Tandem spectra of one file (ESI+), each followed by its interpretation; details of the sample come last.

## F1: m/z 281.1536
peak 107.0477 23
peak 117.0686 10 [C9H9+]
peak 121.0647 2 [C8H9O+]
peak 123.0441 8 [C7H7O2+]
peak 129.0680 3
peak 130.0779 3
peak 131.0478 2 [C9H7O+]
peak 131.0861 6
peak 133.0636 25 [C9H9O+]
peak 134.0664 3
peak 145.0630 2
peak 147.0790 13 [C10H11O+]
peak 163.0740 4 [C10H11O2+]
peak 171.1141 6
peak 172.1228 2
peak 173.0960 3 [C12H13O+]
peak 187.1125 13
peak 188.1143 2
peak 197.0559 4
peak 199.0754 7 [C13H11O2+ (loss of C6H10)]
peak 200.0805 2
peak 211.0747 41 [C14H11O2+ (loss of C5H10)]
peak 212.0782 4
peak 213.0907 7 [C14H13O2+ (loss of C5H8)]
peak 225.0921 10
peak 226.0955 4
peak 239.1071 9
peak 281.1538 100 [C19H21O2+ (precursor)]
Interpretation: C19H21O2+; most likely C19H20O2 as [M+H]+. No structure assigned. RT = 265 s.
Candidates for C19H20O2 [M+H]+, with the chance of each: Oc1ccc2cc1Oc1ccc(cc1)CCCC=CCC2 (0.46); something else (0.54)

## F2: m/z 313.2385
peak 99.0836 5
peak 105.0333 8 [C7H5O+]
peak 141.1264 5 [C9H17O+]
peak 149.0591 100 [C9H9O2+]
peak 150.0632 5
peak 151.1139 5
peak 169.1228 8
peak 275.1992 5
peak 277.2147 12 [C18H29O2+ (loss of 2 H2O)]
peak 278.2157 6
peak 293.2091 4
peak 295.2273 27
peak 296.2278 5
peak 313.2346 8 [C18H33O4+ (precursor)]
Interpretation: C18H33O4+; most likely C18H32O4 as [M+H]+. No structure assigned. RT = 263 s

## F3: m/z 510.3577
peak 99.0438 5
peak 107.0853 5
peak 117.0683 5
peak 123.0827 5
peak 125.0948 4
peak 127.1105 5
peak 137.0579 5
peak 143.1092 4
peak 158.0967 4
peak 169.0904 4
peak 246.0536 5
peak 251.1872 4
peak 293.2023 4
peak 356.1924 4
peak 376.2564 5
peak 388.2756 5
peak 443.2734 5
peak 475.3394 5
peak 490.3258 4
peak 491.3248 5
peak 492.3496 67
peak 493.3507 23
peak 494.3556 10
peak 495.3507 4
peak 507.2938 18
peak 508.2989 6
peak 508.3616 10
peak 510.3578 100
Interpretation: Best ion formula, uncertain: C32H48NO4+. RT = 266 s

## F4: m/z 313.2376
peak 99.0786 8
peak 105.0334 8 [C7H5O+]
peak 141.1286 8
peak 149.0598 100 [C9H9O2+]
peak 150.0639 5
peak 169.1220 9 [C10H17O2+]
peak 179.1419 6 [C12H19O+]
peak 275.2032 5
peak 277.2164 13
peak 293.2101 4
peak 295.2276 33
peak 296.2304 7
peak 313.2386 9 [C18H33O4+ (precursor)]
Interpretation: The ion is C18H33O4+. A better scan would help confirm this. RT = 264 s

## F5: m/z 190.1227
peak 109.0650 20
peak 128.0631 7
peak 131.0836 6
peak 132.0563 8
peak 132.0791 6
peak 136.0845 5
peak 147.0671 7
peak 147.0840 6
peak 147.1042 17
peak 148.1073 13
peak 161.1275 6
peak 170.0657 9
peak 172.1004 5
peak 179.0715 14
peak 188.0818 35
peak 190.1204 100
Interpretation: Unassigned. RT = 257 s

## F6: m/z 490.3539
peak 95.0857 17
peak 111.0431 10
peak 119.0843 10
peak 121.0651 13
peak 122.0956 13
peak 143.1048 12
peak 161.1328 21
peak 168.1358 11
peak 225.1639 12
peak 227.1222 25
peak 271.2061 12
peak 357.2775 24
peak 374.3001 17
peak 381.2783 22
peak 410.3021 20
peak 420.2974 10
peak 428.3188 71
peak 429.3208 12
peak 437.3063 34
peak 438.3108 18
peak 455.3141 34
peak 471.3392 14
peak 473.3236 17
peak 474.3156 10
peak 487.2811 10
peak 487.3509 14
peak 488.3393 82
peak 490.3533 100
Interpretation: Best ion formula, uncertain: C29H48NO5+. A better scan would help confirm this. RT = 254 s

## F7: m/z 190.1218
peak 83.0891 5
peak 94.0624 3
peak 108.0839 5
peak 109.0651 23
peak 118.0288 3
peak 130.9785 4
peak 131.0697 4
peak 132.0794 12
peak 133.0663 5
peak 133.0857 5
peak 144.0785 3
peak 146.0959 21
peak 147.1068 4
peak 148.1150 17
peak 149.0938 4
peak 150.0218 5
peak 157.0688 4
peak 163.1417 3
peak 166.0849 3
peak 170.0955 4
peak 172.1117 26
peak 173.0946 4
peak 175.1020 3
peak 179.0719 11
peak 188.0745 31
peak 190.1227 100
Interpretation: Best ion formula, uncertain: C12H16NO+. A better scan would help confirm this. RT = 255 s

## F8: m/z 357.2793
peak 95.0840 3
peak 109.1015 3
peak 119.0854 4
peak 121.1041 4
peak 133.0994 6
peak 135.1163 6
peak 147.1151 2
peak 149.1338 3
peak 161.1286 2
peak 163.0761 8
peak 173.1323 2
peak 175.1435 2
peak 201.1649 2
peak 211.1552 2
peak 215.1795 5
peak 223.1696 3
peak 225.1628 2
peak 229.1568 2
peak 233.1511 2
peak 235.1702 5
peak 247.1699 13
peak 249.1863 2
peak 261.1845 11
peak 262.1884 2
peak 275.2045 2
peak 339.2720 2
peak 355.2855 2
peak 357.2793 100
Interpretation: The ion is C24H37O2+. May be an in-source fragment. RT = 255 s

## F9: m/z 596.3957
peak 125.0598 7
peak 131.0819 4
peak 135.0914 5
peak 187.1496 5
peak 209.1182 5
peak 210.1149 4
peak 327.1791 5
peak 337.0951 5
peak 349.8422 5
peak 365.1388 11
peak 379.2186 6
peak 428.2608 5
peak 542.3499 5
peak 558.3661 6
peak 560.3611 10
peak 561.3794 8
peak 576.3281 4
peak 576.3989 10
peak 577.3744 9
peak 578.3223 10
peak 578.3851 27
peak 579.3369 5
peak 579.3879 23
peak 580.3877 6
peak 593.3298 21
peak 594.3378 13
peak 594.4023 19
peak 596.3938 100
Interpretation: Small ions: 135.0914 C8H11N2+, 125.0598 C7H9O2+. RT = 260 s

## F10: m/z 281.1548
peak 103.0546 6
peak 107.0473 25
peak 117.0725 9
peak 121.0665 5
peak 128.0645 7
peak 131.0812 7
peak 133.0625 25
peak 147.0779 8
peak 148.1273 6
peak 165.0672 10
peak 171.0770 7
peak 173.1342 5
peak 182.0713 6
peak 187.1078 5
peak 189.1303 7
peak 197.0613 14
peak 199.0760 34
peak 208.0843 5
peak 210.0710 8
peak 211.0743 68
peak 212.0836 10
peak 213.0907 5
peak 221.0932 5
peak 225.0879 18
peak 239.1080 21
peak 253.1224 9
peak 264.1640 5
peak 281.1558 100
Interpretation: Losses from the precursor: C2H4 to 253.1224, C3H6 to 239.1080. RT = 264 s

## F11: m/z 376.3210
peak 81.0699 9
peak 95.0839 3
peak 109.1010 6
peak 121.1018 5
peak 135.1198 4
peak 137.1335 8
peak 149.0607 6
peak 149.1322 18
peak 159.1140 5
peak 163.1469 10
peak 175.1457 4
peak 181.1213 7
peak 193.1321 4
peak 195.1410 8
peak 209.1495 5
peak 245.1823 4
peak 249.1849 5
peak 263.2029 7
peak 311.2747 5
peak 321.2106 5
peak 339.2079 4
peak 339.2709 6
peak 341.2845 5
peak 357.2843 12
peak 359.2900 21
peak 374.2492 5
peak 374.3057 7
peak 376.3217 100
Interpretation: Best ion formula, uncertain: C24H42NO2+. RT = 255 s

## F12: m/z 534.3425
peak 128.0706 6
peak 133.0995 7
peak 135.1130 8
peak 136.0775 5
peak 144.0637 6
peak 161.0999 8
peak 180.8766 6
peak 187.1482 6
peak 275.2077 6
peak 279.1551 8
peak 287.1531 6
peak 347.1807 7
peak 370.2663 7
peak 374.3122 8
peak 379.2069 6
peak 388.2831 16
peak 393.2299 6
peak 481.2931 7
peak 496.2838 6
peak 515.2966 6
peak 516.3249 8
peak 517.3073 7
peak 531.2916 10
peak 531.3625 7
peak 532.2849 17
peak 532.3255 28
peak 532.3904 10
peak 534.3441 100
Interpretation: Losses from the precursor: C6H10O4 to 388.2831. Small ions: 128.0706 C6H10NO2+. RT = 262 s

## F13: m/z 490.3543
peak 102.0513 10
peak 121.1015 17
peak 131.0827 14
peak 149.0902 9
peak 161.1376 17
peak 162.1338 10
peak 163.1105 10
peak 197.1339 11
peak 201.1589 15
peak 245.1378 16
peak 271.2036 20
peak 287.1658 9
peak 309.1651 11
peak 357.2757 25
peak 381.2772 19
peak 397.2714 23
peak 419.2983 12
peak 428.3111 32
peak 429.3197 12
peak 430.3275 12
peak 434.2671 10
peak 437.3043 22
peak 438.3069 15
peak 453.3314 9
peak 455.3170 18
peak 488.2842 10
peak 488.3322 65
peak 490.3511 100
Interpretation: Best ion formula, uncertain: C29H48NO5+. A better scan would help confirm this. RT = 255 s

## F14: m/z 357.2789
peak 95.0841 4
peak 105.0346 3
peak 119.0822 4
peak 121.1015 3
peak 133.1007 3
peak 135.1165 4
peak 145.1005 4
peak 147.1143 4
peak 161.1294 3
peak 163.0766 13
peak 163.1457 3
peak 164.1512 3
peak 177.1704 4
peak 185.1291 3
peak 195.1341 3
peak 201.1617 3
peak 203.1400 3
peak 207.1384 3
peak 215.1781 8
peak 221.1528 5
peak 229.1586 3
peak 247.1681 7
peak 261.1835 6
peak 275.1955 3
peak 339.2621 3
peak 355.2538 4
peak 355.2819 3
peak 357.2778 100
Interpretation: The ion is C24H37O2+. May be an in-source fragment. RT = 256 s

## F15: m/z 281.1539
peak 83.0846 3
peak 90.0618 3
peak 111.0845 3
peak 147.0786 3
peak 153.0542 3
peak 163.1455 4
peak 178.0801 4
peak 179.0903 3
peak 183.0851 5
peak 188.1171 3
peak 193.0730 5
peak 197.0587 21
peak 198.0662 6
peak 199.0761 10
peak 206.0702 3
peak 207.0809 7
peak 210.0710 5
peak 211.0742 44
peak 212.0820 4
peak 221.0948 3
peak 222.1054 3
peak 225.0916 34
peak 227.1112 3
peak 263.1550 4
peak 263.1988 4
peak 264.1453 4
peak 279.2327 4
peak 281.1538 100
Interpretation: C19H21O2+; most likely C19H20O2 as [M+H]+. No structure assigned. RT = 263 s

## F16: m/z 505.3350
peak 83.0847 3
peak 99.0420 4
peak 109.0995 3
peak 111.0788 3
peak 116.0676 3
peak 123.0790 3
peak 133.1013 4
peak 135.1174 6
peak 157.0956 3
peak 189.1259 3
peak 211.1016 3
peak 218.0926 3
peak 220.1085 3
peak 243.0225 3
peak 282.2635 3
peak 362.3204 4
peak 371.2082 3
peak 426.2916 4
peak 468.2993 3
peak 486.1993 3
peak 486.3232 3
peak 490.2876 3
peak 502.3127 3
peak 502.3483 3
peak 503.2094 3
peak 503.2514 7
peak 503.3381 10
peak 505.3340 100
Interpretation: Best ion formula, uncertain: C24H50NaO9+. Another ion of the same compound would help confirm this. RT = 258 s

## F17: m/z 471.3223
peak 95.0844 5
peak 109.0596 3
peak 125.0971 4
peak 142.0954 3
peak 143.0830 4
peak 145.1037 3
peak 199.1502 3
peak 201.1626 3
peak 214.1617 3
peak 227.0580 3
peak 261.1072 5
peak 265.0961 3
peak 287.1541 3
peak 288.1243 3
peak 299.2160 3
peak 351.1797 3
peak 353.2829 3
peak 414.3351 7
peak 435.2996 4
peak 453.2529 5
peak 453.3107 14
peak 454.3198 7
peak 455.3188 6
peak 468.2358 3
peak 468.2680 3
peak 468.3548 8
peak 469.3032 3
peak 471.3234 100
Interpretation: Losses from the precursor: H2O to 453.3107, 2 H2O to 435.2996. RT = 260 s

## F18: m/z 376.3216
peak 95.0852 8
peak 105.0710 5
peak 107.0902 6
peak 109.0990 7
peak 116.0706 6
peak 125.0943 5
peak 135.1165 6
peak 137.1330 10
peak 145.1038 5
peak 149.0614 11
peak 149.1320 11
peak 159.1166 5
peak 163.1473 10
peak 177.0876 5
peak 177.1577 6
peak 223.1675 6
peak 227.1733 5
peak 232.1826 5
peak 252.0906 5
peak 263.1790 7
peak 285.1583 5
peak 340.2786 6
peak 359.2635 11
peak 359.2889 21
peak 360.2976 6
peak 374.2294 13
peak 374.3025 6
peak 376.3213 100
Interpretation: Best ion formula, uncertain: C24H42NO2+. RT = 254 s

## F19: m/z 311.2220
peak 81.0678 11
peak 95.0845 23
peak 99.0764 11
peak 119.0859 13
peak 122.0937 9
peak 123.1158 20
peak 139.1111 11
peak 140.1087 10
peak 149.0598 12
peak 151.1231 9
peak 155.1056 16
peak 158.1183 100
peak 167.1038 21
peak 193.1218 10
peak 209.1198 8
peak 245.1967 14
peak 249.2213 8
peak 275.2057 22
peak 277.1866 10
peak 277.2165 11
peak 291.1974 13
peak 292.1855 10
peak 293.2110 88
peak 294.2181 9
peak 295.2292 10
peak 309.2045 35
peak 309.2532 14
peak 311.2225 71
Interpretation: Losses from the precursor: H2O to 293.2110. Small ions: 139.1111 C9H15O+, 123.1158 C9H15+. RT = 257 s

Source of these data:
Sample origin: Homo sapiens
Instrument: maXis
Material: feces
Project: Danone fermentation study
